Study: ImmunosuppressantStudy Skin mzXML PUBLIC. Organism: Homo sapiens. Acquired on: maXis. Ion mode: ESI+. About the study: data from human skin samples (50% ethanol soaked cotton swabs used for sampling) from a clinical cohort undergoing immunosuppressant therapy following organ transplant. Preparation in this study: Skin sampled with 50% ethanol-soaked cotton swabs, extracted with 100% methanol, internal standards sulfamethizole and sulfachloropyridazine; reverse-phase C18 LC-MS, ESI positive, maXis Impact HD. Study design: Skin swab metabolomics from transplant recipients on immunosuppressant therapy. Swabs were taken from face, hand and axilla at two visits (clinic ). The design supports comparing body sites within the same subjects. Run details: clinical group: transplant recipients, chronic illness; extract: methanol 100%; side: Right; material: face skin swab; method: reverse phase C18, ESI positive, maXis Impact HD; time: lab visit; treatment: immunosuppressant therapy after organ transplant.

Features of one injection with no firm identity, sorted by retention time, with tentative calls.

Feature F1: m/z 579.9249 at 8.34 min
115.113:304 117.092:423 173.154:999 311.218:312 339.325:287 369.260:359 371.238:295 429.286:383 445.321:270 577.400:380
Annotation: Fragments with one fitting formula: 173.154 C10H21O2+, 117.092 C6H13O2+. No confident formula. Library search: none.

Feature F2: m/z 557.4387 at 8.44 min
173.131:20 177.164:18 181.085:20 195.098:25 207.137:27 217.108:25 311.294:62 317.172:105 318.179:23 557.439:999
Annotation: Ion formula C30H62NaO7+; adduct and structure open. This ion alone may not settle the call.

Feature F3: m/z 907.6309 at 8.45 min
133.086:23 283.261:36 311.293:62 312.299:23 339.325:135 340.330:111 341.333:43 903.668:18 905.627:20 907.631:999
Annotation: Best ion formula, uncertain: C46H92NaO15+. This ion alone may not settle the call.

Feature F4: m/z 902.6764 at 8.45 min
133.086:97 177.112:81 311.294:46 339.325:999[C22H43O2+] 340.330:237 341.332:39 902.676:56[precursor]
Annotation: [M+NH4]+ of C46H92O15; a weak lead is CCCCCCCCCCCCCCCCCCCC(=O)OCCOCCOCCOCCOCCOCCOCCOCCOCCOCCOCCOCCOCCO or something close to it.
Ranked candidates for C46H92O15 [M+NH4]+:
CCCCCCCCCCCCCCCCCCCC(=O)OCCOCCOCCOCCOCCOCCOCCOCCOCCOCCOCCOCCOCCO, p=0.66
not listed, p=0.34

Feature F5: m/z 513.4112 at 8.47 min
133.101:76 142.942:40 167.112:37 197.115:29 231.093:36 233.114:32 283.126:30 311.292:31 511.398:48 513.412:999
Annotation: Best ion formula, uncertain: C28H58NaO6+. This ion alone may not settle the call.

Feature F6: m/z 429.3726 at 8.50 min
95.086:150[C7H11+] 135.117:72[C10H15+] 157.101:95[C12H13+] 159.117:97[C12H15+] 175.111:174[C12H15O+] 189.127:71[C13H17O+] 393.350:129[C29H45+] 411.362:245[C29H47O+] 412.364:99 429.372:999[precursor]
Annotation: [M+H]+ of C29H48O2; a weak lead is CCC(CCC(C)C1CCC2C3C(=O)C=C4CC(O)CCC4(C)C3CCC12C)C(C)C or something close to it. Likely class: Steroids and steroid derivatives.
Ranked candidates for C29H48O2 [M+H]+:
CCC(CCC(C)C1CCC2C3C(=O)C=C4CC(O)CCC4(C)C3CCC12C)C(C)C, p=0.24
6alpha-hydroxystigmast-4-en-3-one, CCC(CCC(C)C1CCC2C3CC(O)C4=CC(=O)CCC4(C)C3CCC12C)C(C)C, p=0.10
CCC(CCC(C)C1CCC2C3C(C=O)=C4CC(O)CCC4(C)C3CCC12C)C(C)C, p=0.05
not listed, p=0.61

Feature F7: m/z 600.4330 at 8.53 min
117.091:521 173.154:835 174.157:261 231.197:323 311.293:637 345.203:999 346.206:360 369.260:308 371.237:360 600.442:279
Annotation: Fragments with one fitting formula: 173.154 C10H21O2+. No confident formula. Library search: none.

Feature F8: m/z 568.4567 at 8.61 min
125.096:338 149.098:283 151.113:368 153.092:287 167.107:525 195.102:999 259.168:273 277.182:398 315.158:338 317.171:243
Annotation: Best ion formula, uncertain: C33H62NO6+. A better scan would help confirm this.

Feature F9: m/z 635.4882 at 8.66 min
115.112:415[C7H15O+] 117.091:366[C6H13O2+] 173.153:999[C10H21O2+] 231.193:229 233.175:158[C12H25O4+] 311.217:155 369.259:174 371.239:129 429.283:228[C23H41O7+] 633.437:299
Annotation: Best ion formula, uncertain: C38H67O7+. A better scan would help confirm this.

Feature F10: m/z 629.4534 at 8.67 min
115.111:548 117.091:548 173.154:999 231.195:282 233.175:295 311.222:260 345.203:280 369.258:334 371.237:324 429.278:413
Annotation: Fragments with one fitting formula: 117.091 C6H13O2+. No confident formula. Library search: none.

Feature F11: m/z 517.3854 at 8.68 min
233.115:999[C12H18NaO3+] 234.118:104 235.130:105[C12H20NaO3+] 251.125:70[C12H20NaO4+] 261.146:90[C14H22NaO3+] 517.385:263[precursor]
Annotation: Ion C30H54NaO5+, likely [M+Na]+ of C30H54O5; structure open.

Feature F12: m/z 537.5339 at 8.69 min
281.295:159[C18H37N2+] 282.279:999[C18H36NO+] 283.282:179 299.305:132[C18H39N2O+] 300.308:31 311.292:53 535.396:155
Annotation: Best ion formula, uncertain: C34H69N2O2+. A better scan would help confirm this.
Ranked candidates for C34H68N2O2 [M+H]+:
N-[2-(hexadecanoylamino)ethyl]hexadecanamide, CCCCCCCCCCCCCCCC(=O)NCCNC(=O)CCCCCCCCCCCCCCC, p=0.25
2-hexyl-N-[2-(2-hexyldecanoylamino)ethyl]decanamide, CCCCCCCCC(CCCCCC)C(=O)NCCNC(=O)C(CCCCCC)CCCCCCCC, p=0.03
not listed, p=0.72

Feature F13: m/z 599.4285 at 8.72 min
311.294:186 312.295:137 315.157:295[C17H24NaO4+] 316.162:134 317.172:999[C17H26NaO4+] 319.188:391[C17H28NaO4+] 345.200:155 347.219:141[C19H32NaO4+] 597.416:153 599.426:346[precursor]
Annotation: Best ion formula, uncertain: C35H60NaO6+. A better scan would help confirm this.

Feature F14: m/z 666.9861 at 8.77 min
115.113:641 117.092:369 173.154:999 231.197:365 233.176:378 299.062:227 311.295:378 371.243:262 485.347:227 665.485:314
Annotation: Fragments with one fitting formula: 115.113 C7H15O+. No confident formula. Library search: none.

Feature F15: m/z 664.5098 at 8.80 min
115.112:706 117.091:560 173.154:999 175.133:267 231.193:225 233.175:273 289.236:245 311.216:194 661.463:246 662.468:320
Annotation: Fragments with one fitting formula: 173.154 C10H21O2+, 115.112 C7H15O+. No confident formula. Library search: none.

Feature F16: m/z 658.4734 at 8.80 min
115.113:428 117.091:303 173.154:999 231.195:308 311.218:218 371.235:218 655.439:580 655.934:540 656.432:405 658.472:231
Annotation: Fragments with one fitting formula: 117.091 C6H13O2+, 115.113 C7H15O+. No confident formula. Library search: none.

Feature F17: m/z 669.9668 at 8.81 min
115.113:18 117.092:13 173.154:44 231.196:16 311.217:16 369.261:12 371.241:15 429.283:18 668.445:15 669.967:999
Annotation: Fragments with one fitting formula: 117.092 C6H13O2+, 115.113 C7H15O+. No confident formula. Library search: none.

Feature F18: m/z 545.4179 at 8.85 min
235.131:46[C12H20NaO3+] 261.146:999[C14H22NaO3+] 262.122:34 262.151:136 263.159:61 275.160:42[C15H24NaO3+] 289.178:53[C16H26NaO3+] 291.198:43 543.402:70 545.417:426[precursor]
Annotation: Best ion formula, uncertain: C32H58NaO5+.

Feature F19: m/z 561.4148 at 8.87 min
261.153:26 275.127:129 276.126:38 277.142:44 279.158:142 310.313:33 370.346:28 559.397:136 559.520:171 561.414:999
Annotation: Best ion formula, uncertain: C34H57O6+.

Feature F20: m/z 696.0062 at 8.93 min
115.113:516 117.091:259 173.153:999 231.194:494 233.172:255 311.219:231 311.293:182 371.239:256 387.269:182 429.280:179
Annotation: Fragments with one fitting formula: 117.091 C6H13O2+, 115.113 C7H15O+. No confident formula. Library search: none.

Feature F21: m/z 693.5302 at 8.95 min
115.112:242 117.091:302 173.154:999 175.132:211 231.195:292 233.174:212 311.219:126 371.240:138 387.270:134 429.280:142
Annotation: Fragments with one fitting formula: 117.091 C6H13O2+, 115.112 C7H15O+. No confident formula. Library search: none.

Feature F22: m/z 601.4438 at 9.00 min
311.294:67 317.173:999[C19H25O4+] 318.177:200 319.181:38 411.358:43 601.444:127[precursor]
Annotation: Best ion formula, uncertain: C37H61O6+. A better scan would help confirm this.

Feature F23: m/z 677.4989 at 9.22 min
199.169:223[C12H23O2+] 227.201:999[C14H27O2+] 228.202:213 255.232:72[C16H31O2+] 283.263:803 284.265:193 311.294:357 312.298:77 377.215:58 421.240:63
Annotation: Best ion formula, uncertain: C40H69O8+.

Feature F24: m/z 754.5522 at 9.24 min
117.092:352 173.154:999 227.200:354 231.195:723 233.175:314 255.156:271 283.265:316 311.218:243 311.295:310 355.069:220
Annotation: Fragments with one fitting formula: 117.092 C6H13O2+. No confident formula. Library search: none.

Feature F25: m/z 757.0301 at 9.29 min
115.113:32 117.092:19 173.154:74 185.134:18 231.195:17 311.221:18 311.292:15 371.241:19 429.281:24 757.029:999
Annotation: Fragments with one fitting formula: 117.092 C6H13O2+, 115.113 C7H15O+. No confident formula. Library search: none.

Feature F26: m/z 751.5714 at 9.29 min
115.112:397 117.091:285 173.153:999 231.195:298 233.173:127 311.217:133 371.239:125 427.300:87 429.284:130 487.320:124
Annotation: Fragments with one fitting formula: 115.112 C7H15O+. Candidate ion formulas, none certain: C41H81N2NaO6P+ (score 0.10, explains 90%). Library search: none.

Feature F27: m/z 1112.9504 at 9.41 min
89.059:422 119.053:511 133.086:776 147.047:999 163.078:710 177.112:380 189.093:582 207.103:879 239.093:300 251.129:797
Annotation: Fragments with one fitting formula: 89.059 C4H9O2+. Possible markers: 89.059 (polyethylene glycol unit). No confident formula. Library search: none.

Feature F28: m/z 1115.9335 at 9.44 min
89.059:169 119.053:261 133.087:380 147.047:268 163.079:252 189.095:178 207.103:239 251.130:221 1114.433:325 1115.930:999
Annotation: Fragments with one fitting formula: 89.059 C4H9O2+. Possible markers: 89.059 (polyethylene glycol unit). No confident formula. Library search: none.

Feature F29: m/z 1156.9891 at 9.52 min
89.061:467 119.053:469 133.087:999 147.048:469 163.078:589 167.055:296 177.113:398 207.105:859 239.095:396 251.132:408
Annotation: Fragments with one fitting formula: 89.061 C4H9O2+. Possible markers: 89.061 (polyethylene glycol unit). No confident formula. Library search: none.

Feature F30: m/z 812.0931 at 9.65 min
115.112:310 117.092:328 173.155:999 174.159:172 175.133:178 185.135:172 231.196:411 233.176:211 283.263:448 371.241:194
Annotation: Fragments with one fitting formula: 173.155 C10H21O2+, 117.092 C6H13O2+, 115.112 C7H15O+. No confident formula. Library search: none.

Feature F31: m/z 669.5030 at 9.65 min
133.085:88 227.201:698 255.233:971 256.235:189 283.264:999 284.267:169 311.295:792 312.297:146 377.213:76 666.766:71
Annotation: Candidate ion formulas, none certain: C35H70N2NaO8+ (score 0.14, explains 61%); C37H69N2O8+ (score 0.10, explains 57%). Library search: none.

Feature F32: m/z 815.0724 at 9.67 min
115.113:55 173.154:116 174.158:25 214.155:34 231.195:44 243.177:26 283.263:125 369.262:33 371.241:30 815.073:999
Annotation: Fragments with one fitting formula: 173.154 C10H21O2+, 115.113 C7H15O+. No confident formula. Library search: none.

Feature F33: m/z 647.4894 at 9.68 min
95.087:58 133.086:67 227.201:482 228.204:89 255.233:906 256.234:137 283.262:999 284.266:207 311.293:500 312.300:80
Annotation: Candidate ion formulas, none certain: C39H67O7+ (score 0.57, explains 69%). The first would be C39H66O7 as [M+H]+. Under C39H67O7+: peaks explained: 255.233 C16H31O2+, 227.201 C14H27O2+, 95.087 C7H11+. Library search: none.
